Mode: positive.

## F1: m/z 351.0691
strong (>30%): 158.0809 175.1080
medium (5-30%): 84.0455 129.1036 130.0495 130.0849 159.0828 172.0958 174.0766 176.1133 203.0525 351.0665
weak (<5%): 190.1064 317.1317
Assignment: Fragments with one fitting formula: 158.0809 C7H12NO3+, 130.0495 C5H8NO3+. Retention 15 s.

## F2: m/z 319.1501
strong (>30%): 158.0806 [C7H12NO3+]
medium (5-30%): 81.0331 [C5H5O+] 84.0439 [C4H6NO+] 111.0919 [C6H11N2+] 114.0544 [C5H8NO2+] 114.0898 130.0500 [C5H8NO3+] 130.0859 [C6H12NO2+] 134.0584 136.0697 157.0975 192.0647 [C10H10NO3+] 194.0805 [C10H12NO3+] 208.0596 [C10H10NO4+] 212.0923 228.0893 253.1172 [C12H17N2O4+ (loss of CH6O3)] 301.1381 [C13H21N2O6+ (loss of H2O)]
weak (<5%): 138.0554 162.0529 176.0698 [C10H10NO2+] 302.1392
Assignment: Ion formula probably C13H23N2O7+. Retention 20 s.

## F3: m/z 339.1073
strong (>30%): 147.0437 [C9H7O2+]
medium (5-30%): 119.0481 [C8H7O+] 148.0462
Assignment: [M+H]+ of C16H18O8; a weak lead is 4-P-Coumaroylquinic acid, O=C(C=Cc1ccc(O)cc1)OC1C(O)CC(O)(C(=O)O)CC1O or something close to it. Retention 167 s.
Candidates for C16H18O8 [M+H]+, with the chance of each: O=C(C=Cc1ccc(O)cc1)OC1CC(O)(C(=O)O)CC(O)C1O 0.30 | 4-P-Coumaroylquinic acid, O=C(C=Cc1ccc(O)cc1)OC1C(O)CC(O)(C(=O)O)CC1O 0.12 | not listed 0.58

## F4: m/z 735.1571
strong (>30%): 153.0179 [C7H5O4+]
medium (5-30%): 139.0387 [C7H7O3+] 154.0175 163.0384 [C9H7O3+] 259.0621 547.1219 [C29H23O11+] 548.1299 565.1334 [C29H25O12+] 566.1339
weak (<5%): 181.0495 289.0690 [C15H13O6+] 383.0797 [C13H19O13+] 583.1361
Assignment: Ion formula probably C36H31O17+. Retention 181 s.

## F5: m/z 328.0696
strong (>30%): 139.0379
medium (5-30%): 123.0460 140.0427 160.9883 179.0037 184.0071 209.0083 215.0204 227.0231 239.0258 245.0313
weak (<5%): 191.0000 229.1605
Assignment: Ranked ion formulas (unconfirmed): C12H15N3O6P+ (83% of fragment height). Retention 185 s.

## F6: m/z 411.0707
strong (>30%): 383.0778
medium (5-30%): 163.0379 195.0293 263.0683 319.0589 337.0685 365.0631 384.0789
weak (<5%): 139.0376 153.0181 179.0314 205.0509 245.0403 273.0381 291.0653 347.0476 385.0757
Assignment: Ranked ion formulas (unconfirmed): C20H13F2N4O2S+ (86% of fragment height). Under C20H13F2N4O2S+: fragments: 383.0778 C19H13F2N4OS+, 365.0631 C19H11F2N4S+. Retention 216 s.

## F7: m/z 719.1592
strong (>30%): 153.0179 [C7H5O4+] 289.0690 [C15H13O6+] 549.1398 [C29H25O11+]
medium (5-30%): 139.0366 154.0217 163.0364 259.0567 261.0776 287.0556 290.0758 [C15H14O6+•] 367.0799 [C20H15O7+] 513.1068 531.1298 550.1443 551.1371
weak (<5%): 193.0497 205.0465 231.0653 250.1045 260.0611 275.0533 291.0845 [C15H15O6+]
Assignment: Ion formula probably C36H31O16+. Retention 218 s.

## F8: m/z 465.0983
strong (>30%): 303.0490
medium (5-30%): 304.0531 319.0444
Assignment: Ranked ion formulas (unconfirmed): C13H23N4NaO11P+ (100% of fragment height); C19H22N4O6PS+ (100% of fragment height). Retention 226 s.

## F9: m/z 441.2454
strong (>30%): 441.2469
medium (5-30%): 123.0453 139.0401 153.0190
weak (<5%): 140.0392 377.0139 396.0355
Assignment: Ion formula probably C21H38NaO8+. A better scan would help confirm this. Retention 271 s.

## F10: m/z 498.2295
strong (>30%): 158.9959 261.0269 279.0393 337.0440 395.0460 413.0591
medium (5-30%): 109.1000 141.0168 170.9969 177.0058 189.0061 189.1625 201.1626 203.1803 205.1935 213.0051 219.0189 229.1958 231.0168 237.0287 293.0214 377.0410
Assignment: Fragments with one fitting formula: 109.1000 C8H13+. Retention 315 s.

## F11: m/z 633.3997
strong (>30%): 191.1794 [C14H23+] 203.1793 [C15H23+] 249.1848 [C16H25O2+] 439.3569 [C30H47O2+]
medium (5-30%): 135.1163 [C10H15+] 149.1327 [C11H17+] 163.1476 [C12H19+] 189.1631 [C14H21+] 192.1835 204.1821 205.1942 [C15H25+] 217.1949 [C16H25+] 221.1901 [C15H25O+] 235.1686 [C15H23O2+] 250.1886 393.3512 [C29H45+] 440.3596
weak (<5%): 121.1021 147.1178 201.1649 247.1674 [C16H23O2+] 441.3640
Assignment: Likely Calenduloside E, CC1(C)CCC2(C(=O)O)CCC3(C)C(=CCC4C5(C)CCC(OC6OC(C(=O)O)C(O)C(O)C6O)C(C)(C)C5CCC43C)C2C1 or a close isomer (C36H56O9, [M+H]+). Likely class: Prenol lipids. Retention 329 s.
Candidates for C36H56O9 [M+H]+, with the chance of each: Calenduloside E, CC1(C)CCC2(C(=O)O)CCC3(C)C(=CCC4C5(C)CCC(OC6OC(C(=O)O)C(O)C(O)C6O)C(C)(C)C5CCC43C)C2C1 0.79 | CC1CCC2(C(=O)O)CCC3(C)C(=CCC4C5(C)CCC(OC(=O)C(O)C(O)C(O)C(O)C=O)C(C)(C)C5CCC43C)C2C1C 0.04 | not listed 0.17

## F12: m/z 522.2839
strong (>30%): 184.0726 [C5H15NO4P+] 337.2739 [C21H37O3+]
medium (5-30%): 86.0977 95.0811 98.9825 173.0201 [C3H10O6P+] 185.0723 263.2357 [C18H31O+] 338.2772 339.2719 350.2660 [C21H36NO3+]
Assignment: A weak lead: LPS 18:2, C24H44NO9P, [M+H]+. Retention 401 s.

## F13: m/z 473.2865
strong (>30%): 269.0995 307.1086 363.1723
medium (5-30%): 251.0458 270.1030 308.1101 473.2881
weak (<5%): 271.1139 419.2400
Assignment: Ion formula probably C26H42NaO6+. Retention 499 s.

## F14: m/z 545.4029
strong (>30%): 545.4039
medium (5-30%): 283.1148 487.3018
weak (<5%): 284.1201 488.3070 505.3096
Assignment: Ion formula probably C28H58NaO8+. This ion alone may not settle the call. Retention 509 s.

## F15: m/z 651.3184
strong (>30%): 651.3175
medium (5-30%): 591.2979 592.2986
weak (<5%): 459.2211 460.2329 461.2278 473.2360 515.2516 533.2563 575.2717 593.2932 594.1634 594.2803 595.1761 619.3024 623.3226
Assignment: C38H43N4O6+; most likely C38H42N4O6 as [M+H]+. No structure assigned. Retention 540 s.

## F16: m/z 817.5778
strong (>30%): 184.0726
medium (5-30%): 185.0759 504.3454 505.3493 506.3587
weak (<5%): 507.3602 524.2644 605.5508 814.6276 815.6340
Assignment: A weak lead: PC 36:3;O2, C44H82NO10P, [M+H]+. What was isolated is the M+1 isotope of that ion. Retention 569 s.

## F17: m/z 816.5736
strong (>30%): 184.0728 [C5H15NO4P+]
medium (5-30%): 146.9805 185.0755 504.3450 [C26H51NO6P+] 506.3564 [C26H53NO6P+] 812.5999 813.6100
weak (<5%): 505.3482 605.5522 607.5571 753.5336 814.6232
Assignment: A weak lead: PC 36:3;O2, C44H82NO10P, [M+H]+. Retention 570 s.

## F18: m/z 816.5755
strong (>30%): 184.0728 [C5H15NO4P+]
medium (5-30%): 146.9808 185.0763 504.3440 [C26H51NO6P+] 506.3589 [C26H53NO6P+] 605.5533 813.6099 814.6306
weak (<5%): 505.3500 507.3624 606.5554 629.5380 753.5353 754.5344 812.6014
Assignment: Likely the lipid PC 36:3;O2 (C44H82NO10P, [M+H]+). Retention 608 s.

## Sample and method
Source given for the study: food fermentation metagenome
Mass spectrometer: maXis
Preparation in this study: Standard ethanol extraction of foods; C18 reversed-phase UHPLC on Bruker maXis Impact QTOF, positive polarity data-dependent MS/MS.
This injection: method: C18 RP-UHPLC, positive mode, maXis Impact; extract: ethanol
Title: GFOP - Food - Plate6 chocolate tea egg
MassIVE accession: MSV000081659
